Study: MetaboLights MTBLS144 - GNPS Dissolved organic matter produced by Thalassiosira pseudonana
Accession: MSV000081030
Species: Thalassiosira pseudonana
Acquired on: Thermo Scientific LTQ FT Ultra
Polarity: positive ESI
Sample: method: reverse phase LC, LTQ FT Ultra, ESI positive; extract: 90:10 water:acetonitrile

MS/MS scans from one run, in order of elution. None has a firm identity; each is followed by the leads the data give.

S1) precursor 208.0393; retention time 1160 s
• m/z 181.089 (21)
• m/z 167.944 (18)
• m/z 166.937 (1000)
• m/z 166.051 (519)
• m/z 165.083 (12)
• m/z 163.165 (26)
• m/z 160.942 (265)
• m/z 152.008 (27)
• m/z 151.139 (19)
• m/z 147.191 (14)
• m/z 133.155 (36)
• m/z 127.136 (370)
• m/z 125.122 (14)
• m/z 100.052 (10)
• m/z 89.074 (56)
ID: Likely inorganic or metal-containing ion. (p = 0.80)

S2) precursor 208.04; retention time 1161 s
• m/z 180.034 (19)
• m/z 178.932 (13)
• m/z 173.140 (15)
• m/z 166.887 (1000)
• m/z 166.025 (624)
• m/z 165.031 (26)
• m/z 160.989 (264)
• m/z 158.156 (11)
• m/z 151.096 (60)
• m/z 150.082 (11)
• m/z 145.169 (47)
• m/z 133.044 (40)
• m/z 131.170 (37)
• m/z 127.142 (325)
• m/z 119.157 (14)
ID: Likely inorganic or metal-containing ion. This scan alone may not settle the call. (p = 0.75)

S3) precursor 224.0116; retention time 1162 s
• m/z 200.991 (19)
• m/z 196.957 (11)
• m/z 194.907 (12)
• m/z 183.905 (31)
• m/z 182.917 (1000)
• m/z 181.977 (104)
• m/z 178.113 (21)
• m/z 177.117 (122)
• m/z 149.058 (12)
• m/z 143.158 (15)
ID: Likely inorganic or metal-containing ion. This scan alone may not settle the call. (p = 0.78)

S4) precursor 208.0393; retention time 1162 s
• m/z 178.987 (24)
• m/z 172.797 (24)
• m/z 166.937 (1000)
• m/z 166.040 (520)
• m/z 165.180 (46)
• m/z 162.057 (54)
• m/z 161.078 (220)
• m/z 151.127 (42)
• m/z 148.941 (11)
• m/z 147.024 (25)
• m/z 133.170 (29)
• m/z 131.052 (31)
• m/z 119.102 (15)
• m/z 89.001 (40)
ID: Likely inorganic or metal-containing ion. This scan alone may not settle the call. (p = 0.78)

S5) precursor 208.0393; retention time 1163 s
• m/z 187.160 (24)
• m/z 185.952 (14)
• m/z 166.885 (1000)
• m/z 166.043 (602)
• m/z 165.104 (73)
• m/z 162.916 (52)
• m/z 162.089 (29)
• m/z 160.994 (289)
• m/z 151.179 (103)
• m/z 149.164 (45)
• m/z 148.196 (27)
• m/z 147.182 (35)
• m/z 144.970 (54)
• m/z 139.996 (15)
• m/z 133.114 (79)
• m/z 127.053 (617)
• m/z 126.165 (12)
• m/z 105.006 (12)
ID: Likely inorganic or metal-containing ion. This scan alone may not settle the call. (p = 0.78)

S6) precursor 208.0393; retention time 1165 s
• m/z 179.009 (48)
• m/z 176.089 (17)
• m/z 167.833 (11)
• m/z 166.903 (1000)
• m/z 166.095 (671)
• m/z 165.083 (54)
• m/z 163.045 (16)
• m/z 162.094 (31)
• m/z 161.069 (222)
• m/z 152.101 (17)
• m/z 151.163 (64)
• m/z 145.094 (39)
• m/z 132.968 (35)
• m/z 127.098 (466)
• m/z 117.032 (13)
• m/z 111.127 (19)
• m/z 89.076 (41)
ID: Likely inorganic or metal-containing ion. This scan alone may not settle the call. (p = 0.78)

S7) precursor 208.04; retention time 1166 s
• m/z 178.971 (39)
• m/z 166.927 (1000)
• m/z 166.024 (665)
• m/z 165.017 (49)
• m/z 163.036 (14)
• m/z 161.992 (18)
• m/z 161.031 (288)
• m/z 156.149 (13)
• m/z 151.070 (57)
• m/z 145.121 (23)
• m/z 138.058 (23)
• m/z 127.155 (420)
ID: Likely inorganic or metal-containing ion. This scan alone may not settle the call. (p = 0.76)

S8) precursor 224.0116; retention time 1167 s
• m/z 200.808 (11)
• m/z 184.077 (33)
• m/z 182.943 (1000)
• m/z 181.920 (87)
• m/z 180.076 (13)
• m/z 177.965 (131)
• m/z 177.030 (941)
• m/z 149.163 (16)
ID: Likely inorganic or metal-containing ion. This scan alone may not settle the call. (p = 0.73)
